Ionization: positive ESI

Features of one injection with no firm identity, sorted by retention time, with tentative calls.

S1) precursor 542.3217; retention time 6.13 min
104.107 100 C5H14NO+
483.248 25 C23H41NaO7P+ loss of C3H9N
184.073 24
86.097 19 C5H12N+
146.982 16 C2H5NaO4P+
542.321 7 C26H50NNaO7P+ precursor
337.274 4
484.252 3
60.081 3
125.000 2
105.110 2
95.085 2
81.070 2
71.073 1
Result: Ion C26H50NNaO7P+, likely [M+Na]+ of C26H50NO7P; structure open. Class: Glycerophospholipids. Confidence 0.96.

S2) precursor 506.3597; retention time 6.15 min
104.107 100 C5H14NO+
184.074 15 C5H15NO4P+
86.096 11 C5H12N+
506.363 11 C26H53NO6P+ precursor
125.000 6 C2H6O4P+
60.081 4 C3H10N+
72.081 1
109.101 1
170.920 1
67.055 1
Result: Likely the lipid LPC O-18:2 (C26H52NO6P, [M+H]+). Confidence 0.78.

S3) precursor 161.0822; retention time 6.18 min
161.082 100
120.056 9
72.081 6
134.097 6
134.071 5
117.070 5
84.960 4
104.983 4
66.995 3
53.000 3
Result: Tentative composition C8H9N4+.

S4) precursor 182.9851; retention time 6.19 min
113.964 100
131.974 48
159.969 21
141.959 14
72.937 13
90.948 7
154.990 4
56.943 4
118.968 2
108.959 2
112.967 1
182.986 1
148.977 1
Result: Reads as inorganic or metal-containing ion. Confidence 0.80.

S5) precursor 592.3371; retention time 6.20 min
104.107 100 C5H14NO+
533.262 22 C27H43NaO7P+ loss of C3H9N
86.096 22 C5H12N+
146.982 15 C2H5NaO4P+
105.110 5
431.306 4
274.027 3
176.997 3
Result: Likely the lipid LPC 22:5 (C30H52NO7P, [M+Na]+). Confidence 0.89.

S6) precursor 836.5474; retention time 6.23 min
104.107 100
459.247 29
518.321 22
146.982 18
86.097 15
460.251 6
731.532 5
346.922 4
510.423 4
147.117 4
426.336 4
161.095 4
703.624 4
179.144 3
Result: Low-mass fragments fit 104.107 C5H14NO+, 86.097 C5H12N+. Possible markers: 104.107 (choline), 86.097 (leucine or isoleucine immonium). No confident formula. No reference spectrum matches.

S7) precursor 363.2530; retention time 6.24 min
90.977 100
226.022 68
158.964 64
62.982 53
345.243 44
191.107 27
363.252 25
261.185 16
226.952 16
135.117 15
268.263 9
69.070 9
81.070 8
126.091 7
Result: Tentative composition C22H35O4+. Some main peaks are unassigned, so the spectrum may be mixed.

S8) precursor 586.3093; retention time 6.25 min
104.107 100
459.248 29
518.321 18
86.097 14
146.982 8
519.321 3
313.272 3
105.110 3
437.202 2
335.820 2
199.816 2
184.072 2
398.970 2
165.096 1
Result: Low-mass fragments fit 104.107 C5H14NO+, 86.097 C5H12N+. Possible markers: 104.107 (choline). No confident formula. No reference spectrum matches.

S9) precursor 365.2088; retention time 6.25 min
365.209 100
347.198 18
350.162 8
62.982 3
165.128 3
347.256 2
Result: Mass differences fit H2O to 347.198. Low-mass fragments fit 165.128 C11H17O+. No confident formula. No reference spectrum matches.

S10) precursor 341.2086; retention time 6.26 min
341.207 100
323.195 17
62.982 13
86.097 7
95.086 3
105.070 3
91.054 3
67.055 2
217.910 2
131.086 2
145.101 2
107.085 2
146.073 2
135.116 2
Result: Tentative composition C17H29N2O5+. A better scan would help confirm this.

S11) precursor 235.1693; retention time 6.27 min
235.169 100 C15H23O2+ precursor
179.107 25 C11H15O2+ loss of C4H8
57.070 17 C4H9+
170.958 3
117.998 2
180.109 2
175.886 2
188.967 1
58.961 1
61.954 1
Result: Tentatively 3,5-Ditert-butyl-4-hydroxybenzaldehyde, CC(C)(C)c1cc(C=O)cc(C(C)(C)C)c1O (C15H22O2, [M+H]+). Confidence 0.69.
Structure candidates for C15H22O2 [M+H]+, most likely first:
  3,5-Ditert-butyl-4-hydroxybenzaldehyde, CC(C)(C)c1cc(C=O)cc(C(C)(C)C)c1O 0.69
  3,5-Di-tert-butylsalicylaldehyde, CC(C)(C)c1cc(C=O)c(O)c(C(C)(C)C)c1 0.19
  3,5-Di-tert-butylbenzoic acid, CC(C)(C)c1cc(C(=O)O)cc(C(C)(C)C)c1 0.03
  other 0.09

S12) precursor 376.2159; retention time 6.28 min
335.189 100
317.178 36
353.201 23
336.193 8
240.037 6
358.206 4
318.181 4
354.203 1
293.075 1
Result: Ranked ion formulas (unconfirmed): C20H31N3O2P+ 0.10. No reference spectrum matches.

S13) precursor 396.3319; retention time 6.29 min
89.060 100 C4H9O2+
133.086 49 C6H13O3+
379.307 30 C20H43O6+ loss of NH3
71.086 25 C5H11+
85.101 24 C6H13+
57.070 21 C4H9+
239.149 18 C10H23O6+
177.112 11 C8H17O4+
95.086 4 C7H11+
107.071 4
337.149 3
229.215 3
247.925 3
141.164 2
Result: Tentatively 2-[2-[2-[2-(2-decoxyethoxy)ethoxy]ethoxy]ethoxy]ethanol, CCCCCCCCCCOCCOCCOCCOCCOCCO or a related isomer (C20H42O6, [M+NH4]+). Class: Organooxygen compounds. Confidence 0.52.
Structure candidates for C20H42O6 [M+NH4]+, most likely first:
  2-[2-[2-[2-(2-decoxyethoxy)ethoxy]ethoxy]ethoxy]ethanol, CCCCCCCCCCOCCOCCOCCOCCOCCO 0.52
  CCCCC(C)CCCCOCCOCCOCCOCCOCCO 0.06
  CCCCCCC(C)CCOCCOCCOCCOCCOCCO 0.05
  CC(C)CCCCCCCOCCOCCOCCOCCOCCO 0.04
  CCCCCC(C)CCCOCCOCCOCCOCCOCCO 0.04
  other 0.29

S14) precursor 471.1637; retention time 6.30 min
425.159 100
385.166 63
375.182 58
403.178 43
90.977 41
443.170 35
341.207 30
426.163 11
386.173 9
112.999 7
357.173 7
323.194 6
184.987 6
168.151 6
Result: Mass differences fit CO to 443.170, CH2O2 to 425.159. No confident formula. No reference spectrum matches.

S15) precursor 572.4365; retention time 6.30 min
89.060 100 C4H9O2+
133.086 56 C6H13O3+
313.274 54 C19H37O3+
72.045 37
104.107 31
184.074 29 C9H12O4+•
85.101 24 C6H13+
71.086 13 C5H11+
57.070 12 C4H9+
177.111 8 C8H17O4+
86.097 8
225.217 7
212.017 7
225.906 6
Result: Tentative composition C28H62NO10+. Confidence 0.75.

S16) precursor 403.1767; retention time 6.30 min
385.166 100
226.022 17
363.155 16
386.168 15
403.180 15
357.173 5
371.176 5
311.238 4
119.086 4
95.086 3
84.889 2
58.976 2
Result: Reads as iron adduct ion (FeC18H35O6+). Confidence 0.53.

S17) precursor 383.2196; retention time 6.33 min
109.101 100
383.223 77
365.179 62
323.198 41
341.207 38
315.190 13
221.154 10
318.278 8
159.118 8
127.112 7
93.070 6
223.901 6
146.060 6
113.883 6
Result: Mass differences fit C2H4O2 to 323.198. Low-mass fragments fit 127.112 C8H15O+, 109.101 C8H13+, 93.070 C7H9+. No confident formula. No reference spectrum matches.

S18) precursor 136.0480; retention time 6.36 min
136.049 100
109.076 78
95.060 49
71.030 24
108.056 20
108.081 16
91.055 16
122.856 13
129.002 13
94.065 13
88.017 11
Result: Tentative composition C4H7N3NaO+. Another ion of the same compound would help confirm this.

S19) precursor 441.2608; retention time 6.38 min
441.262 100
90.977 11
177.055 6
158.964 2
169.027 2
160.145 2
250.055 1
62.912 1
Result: Tentative composition C20H42O8P+. A better scan would help confirm this.

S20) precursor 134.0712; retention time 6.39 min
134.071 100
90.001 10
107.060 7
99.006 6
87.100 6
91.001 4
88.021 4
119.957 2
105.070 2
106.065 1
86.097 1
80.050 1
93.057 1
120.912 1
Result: Ion C7H8N3+, likely [M+H]+ of C7H7N3; structure open.

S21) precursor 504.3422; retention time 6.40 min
104.107 100 C5H14NO+
445.269 72 C21H43NaO6P+ loss of C3H9N
86.097 22 C5H12N+
504.344 19 C24H52NNaO6P+ precursor
146.981 9 C2H5NaO4P+
446.273 6
105.110 2
90.977 1
194.042 1
96.995 1
Result: Tentatively the lipid LPC O-16:0 (C24H52NO6P, [M+Na]+). Confidence 0.64.

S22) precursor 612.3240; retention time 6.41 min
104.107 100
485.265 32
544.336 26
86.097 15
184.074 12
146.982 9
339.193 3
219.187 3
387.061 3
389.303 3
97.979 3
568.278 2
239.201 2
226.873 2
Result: Low-mass fragments fit 104.107 C5H14NO+, 86.097 C5H12N+. Possible markers: 104.107 (choline). No confident formula. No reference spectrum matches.

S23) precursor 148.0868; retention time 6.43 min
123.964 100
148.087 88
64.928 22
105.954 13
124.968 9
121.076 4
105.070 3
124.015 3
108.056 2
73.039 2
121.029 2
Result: Tentative composition C8H10N3+. A better scan would help confirm this.

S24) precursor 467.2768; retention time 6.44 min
313.273 100 C19H37O3+
155.010 46 C3H8O5P+
57.070 13 C4H9+
71.086 12 C5H11+
109.101 10 C8H13+
95.085 8 C7H11+
104.107 7
314.275 6
326.375 6
410.809 6
81.070 6 C6H9+
183.867 5
Result: Tentative composition C22H44O8P+. Confidence 0.68.

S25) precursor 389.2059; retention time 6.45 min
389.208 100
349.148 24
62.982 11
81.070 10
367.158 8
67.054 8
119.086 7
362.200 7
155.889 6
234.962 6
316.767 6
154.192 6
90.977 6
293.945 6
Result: Tentative composition C21H29N2O5+. Another ion of the same compound would help confirm this.

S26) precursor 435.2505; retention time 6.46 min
140.068 100
155.011 71 C3H8O5P+
337.273 49 C21H37O3+ loss of H3PO4
81.070 43 C6H9+
90.977 42
95.085 37 C7H11+
263.237 35 C18H31O+
98.984 29 H4O4P+
67.055 23 C5H7+
109.101 23 C8H13+
141.072 11
220.935 11
121.101 11 C9H13+
123.117 11 C9H15+
Result: Composition C21H40O7P+; not identified further. Class: Glycerophospholipids. Confidence 0.94.

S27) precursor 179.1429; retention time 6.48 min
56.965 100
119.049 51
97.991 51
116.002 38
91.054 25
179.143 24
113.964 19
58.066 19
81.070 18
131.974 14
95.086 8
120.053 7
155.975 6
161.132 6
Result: Composition C12H19O+; not identified further. A better scan would help confirm this. Some main peaks are unassigned, so the spectrum may be mixed.

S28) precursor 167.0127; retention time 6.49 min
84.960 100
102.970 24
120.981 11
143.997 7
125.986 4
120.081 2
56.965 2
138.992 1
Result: Reads as inorganic or metal-containing ion. Confidence 0.80.

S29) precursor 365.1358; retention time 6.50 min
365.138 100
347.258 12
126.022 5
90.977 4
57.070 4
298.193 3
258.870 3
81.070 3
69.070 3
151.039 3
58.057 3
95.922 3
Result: Tentative composition C20H22NaO5+. A better scan would help confirm this.
